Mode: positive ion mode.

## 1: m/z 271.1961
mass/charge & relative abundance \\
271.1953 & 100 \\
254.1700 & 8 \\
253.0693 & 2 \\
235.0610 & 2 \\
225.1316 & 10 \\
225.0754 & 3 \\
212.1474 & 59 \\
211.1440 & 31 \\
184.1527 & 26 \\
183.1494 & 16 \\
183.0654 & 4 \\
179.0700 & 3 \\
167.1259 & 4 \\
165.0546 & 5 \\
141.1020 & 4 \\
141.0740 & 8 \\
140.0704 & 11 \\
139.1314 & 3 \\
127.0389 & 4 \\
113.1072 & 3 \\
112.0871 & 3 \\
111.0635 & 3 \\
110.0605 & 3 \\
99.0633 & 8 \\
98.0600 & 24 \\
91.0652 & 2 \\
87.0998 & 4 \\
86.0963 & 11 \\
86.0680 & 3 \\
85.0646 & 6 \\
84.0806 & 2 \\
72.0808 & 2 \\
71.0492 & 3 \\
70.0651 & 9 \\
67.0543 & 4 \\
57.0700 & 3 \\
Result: Best ion formula, uncertain: C12H24N5O2+. The selected precursor is its M+1 isotope peak. Retention 3.0 min.

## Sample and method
Organism or sample type: Mus musculus
Instrument: Q Exactive
Material: feces
Genotype: Baat knockout
Extract: 70% methanol
Data set: BAAT knockout mouse metabolome
Keywords: Mouse, bile acid, BAAT
